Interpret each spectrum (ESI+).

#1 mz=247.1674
120.081,10 C8H10N+ loss of C4H9N5;
124.088,100 C6H10N3+ loss of C6H9N3;
128.965,10;
130.948,9;
145.967,10;
146.969,9;
176.970,9;
205.145,11 C11H17N4+ loss of CH2N2;
230.894,9;
232.861,12
Interpretation: Composition C12H19N6+; not identified further. This scan alone may not settle the call. Confidence 0.95. tR 10.0 min.

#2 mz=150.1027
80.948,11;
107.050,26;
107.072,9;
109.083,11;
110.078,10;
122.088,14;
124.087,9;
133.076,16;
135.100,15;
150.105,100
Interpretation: Losses from the precursor: NH3 to 133.076. Small ions: 133.076 C8H9N2+, 107.050 C7H7O+. tR 10.0 min.

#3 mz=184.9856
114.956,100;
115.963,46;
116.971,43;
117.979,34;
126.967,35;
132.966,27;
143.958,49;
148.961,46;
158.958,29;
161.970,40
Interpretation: Reads as inorganic or metal-containing ion. Confidence 0.80. tR 10.0 min.

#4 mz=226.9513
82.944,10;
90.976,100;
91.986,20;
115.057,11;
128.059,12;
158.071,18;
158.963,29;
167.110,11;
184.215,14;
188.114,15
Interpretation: Reads as salt cluster ion (C3HO4F3Na3+). This scan alone may not settle the call. Confidence 0.95. tR 9.9 min.

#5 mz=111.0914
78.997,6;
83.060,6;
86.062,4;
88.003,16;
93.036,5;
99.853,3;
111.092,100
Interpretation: Composition C6H11N2+; not identified further. This scan alone may not settle the call. tR 10.0 min.

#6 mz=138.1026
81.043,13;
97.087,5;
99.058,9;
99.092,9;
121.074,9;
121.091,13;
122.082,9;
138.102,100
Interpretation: Ion C7H12N3+, likely [M+H]+ of C7H11N3; structure open. tR 10.0 min.

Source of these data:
Study organism: Homo sapiens
Mass spectrometer: maXis
Preparation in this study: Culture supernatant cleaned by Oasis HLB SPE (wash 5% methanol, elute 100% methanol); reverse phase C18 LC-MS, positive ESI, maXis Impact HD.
Material: culture supernatant
Strain: Actinomyces johnsonii F0510
Setting: aerobic
Medium: brain heart infusion broth
Method: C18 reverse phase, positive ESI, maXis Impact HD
Extract: SPE, 100% methanol elution
Study: HMP cultures full set
Tags: bacteria, cultures, gut
Repository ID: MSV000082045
